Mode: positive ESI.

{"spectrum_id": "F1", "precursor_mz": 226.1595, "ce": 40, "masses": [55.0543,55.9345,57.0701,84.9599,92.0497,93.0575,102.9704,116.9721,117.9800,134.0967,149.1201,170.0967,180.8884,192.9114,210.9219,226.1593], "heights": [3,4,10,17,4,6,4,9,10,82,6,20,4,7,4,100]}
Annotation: Composition C16H20N+; not identified further. Class: Benzene and substituted derivatives. A better scan would help confirm this.
Peak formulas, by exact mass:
  55.0543 C4H7+
  57.0701 C4H9+
  92.0497 C6H6N+
  134.0967 C9H12N+ (loss of C7H8)
  170.0967 C12H12N+ (loss of C4H8)
  226.1593 C16H20N+ precursor

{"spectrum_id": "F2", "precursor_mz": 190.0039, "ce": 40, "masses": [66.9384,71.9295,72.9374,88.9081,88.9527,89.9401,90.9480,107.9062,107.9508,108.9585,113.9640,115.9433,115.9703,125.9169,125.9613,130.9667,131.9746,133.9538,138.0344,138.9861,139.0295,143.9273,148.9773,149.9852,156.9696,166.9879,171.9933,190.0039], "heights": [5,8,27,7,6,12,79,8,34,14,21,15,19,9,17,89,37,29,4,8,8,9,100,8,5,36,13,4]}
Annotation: Likely inorganic or metal-containing ion.

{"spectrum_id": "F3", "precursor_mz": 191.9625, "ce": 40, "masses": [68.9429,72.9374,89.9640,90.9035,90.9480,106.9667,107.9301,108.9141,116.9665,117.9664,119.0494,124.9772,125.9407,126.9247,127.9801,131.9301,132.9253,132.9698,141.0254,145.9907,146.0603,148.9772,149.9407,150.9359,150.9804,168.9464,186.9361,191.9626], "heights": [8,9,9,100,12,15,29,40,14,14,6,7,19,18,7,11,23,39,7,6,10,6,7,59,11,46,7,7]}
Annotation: Likely inorganic or metal-containing ion.

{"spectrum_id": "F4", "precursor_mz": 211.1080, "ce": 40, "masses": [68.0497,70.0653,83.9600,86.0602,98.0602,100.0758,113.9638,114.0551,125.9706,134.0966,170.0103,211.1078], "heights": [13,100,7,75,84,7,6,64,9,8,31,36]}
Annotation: [M+H]+ of C10H14N2O3; a weak lead is Cyclic-Pro-hyp, O=C1C2CC(O)CN2C(=O)C2CCCN12 or something close to it. Class: Carboxylic acids and derivatives.
Structure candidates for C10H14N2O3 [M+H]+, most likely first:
  Cyclic-Pro-hyp, O=C1C2CC(O)CN2C(=O)C2CCCN12 (0.57)
  not listed (0.43)
Peak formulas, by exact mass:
  68.0497 C4H6N+
  70.0653 C4H8N+
  86.0602 C4H8NO+
  98.0602 C5H8NO+
  100.0758 C5H10NO+
  114.0551 C5H8NO2+ (loss of C5H7NO)
  134.0966 C9H12N+ (loss of CH3NO3)
  211.1078 C10H15N2O3+ precursor

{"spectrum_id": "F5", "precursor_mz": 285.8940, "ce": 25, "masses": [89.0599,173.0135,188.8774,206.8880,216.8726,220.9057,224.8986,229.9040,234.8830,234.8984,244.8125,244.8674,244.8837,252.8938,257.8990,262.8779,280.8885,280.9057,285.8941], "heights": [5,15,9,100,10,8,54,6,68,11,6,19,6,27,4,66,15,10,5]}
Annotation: Likely inorganic or metal-containing ion.

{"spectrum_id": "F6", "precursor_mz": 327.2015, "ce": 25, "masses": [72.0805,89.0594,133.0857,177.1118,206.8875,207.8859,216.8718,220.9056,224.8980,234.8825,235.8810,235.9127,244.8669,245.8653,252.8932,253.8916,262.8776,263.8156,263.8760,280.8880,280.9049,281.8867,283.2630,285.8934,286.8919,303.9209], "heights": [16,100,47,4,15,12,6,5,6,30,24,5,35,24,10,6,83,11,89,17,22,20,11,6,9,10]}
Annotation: Likely heptaethylene glycol, OCCOCCOCCOCCOCCOCCOCCO or a close isomer (C14H30O8, [M+H]+). Some main peaks are unassigned, so the spectrum may be mixed.

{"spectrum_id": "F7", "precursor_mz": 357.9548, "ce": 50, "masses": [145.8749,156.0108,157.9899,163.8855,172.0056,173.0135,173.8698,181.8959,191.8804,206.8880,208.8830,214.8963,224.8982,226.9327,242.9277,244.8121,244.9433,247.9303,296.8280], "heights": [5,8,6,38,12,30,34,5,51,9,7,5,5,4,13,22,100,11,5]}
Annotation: Likely inorganic or metal-containing ion.

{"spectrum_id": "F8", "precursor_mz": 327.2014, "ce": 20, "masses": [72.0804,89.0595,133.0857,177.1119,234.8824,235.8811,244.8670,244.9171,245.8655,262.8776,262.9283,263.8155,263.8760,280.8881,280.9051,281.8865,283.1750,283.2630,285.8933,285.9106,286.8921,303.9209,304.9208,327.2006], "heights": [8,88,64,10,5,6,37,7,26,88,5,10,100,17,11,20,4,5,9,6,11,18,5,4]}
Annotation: Ion formula probably C14H31O8+. Some main peaks are unassigned, so the spectrum may be mixed.

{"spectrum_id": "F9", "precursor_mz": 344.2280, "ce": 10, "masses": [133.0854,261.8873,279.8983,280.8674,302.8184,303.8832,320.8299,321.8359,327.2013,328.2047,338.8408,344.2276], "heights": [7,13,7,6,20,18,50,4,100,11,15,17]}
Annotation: Likely heptaethylene glycol, OCCOCCOCCOCCOCCOCCOCCO (C14H30O8, [M+NH4]+). Some main peaks are unassigned, so the spectrum may be mixed.

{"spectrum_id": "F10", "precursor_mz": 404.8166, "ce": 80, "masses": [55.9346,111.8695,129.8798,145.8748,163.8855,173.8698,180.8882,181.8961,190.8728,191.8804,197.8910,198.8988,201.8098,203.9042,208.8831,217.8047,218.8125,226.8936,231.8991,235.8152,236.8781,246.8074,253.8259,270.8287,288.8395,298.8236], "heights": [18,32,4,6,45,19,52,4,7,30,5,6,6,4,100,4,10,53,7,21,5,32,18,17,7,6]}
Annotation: Likely inorganic or metal-containing ion.

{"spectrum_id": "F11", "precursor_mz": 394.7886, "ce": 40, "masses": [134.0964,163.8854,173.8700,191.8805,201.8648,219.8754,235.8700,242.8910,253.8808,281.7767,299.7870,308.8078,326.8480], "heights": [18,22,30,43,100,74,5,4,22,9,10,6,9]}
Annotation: Likely inorganic or metal-containing ion.

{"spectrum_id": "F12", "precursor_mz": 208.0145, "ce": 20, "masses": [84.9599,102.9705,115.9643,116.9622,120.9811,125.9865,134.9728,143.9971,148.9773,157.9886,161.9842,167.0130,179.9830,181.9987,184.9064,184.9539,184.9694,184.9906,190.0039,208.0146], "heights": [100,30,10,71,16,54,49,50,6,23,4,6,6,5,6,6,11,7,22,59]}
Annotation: Likely inorganic or metal-containing ion.

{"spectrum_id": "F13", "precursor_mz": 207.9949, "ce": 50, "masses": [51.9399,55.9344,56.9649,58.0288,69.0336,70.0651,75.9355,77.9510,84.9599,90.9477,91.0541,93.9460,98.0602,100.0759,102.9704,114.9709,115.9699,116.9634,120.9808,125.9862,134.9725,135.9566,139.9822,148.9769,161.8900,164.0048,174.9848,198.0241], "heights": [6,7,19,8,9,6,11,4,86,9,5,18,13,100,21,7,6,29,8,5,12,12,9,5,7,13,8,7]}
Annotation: Likely inorganic or metal-containing ion.

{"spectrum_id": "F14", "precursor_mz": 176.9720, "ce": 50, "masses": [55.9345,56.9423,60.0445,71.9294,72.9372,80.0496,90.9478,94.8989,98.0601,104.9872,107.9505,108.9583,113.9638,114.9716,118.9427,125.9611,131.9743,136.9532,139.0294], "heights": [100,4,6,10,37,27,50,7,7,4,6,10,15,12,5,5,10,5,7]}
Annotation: Likely inorganic or metal-containing ion.

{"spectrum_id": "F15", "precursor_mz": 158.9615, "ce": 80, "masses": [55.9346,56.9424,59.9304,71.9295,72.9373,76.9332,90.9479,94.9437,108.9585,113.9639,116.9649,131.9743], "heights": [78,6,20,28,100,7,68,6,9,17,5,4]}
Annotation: Likely inorganic or metal-containing ion.

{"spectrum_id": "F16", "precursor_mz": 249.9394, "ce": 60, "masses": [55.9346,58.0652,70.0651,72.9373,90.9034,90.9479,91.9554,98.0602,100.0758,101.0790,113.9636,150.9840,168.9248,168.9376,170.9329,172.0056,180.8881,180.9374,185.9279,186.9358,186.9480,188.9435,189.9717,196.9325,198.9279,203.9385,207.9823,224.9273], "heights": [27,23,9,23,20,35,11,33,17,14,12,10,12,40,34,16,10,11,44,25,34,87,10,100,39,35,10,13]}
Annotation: Likely inorganic or metal-containing ion.

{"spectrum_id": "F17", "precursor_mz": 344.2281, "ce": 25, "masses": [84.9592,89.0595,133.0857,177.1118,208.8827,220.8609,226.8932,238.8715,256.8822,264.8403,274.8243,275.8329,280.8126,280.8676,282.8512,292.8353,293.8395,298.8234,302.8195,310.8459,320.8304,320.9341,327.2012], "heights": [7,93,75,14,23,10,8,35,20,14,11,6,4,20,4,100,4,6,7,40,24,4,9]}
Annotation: Ion formula probably C14H34NO8+. Some main peaks are unassigned, so the spectrum may be mixed.

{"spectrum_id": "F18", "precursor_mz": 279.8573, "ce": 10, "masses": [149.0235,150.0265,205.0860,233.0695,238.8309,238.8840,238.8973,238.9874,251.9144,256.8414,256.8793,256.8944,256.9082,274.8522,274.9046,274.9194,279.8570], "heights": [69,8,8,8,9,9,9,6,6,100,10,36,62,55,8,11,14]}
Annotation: Likely inorganic or metal-containing ion.

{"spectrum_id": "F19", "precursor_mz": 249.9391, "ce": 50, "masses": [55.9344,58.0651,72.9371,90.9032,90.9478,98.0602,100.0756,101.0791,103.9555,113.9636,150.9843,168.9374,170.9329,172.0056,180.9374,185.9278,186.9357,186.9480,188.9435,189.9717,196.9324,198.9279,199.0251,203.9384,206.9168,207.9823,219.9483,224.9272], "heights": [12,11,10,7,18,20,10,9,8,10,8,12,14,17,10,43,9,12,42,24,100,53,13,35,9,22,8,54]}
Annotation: Likely inorganic or metal-containing ion.

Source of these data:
Organism listed for the study: Homo sapiens
Data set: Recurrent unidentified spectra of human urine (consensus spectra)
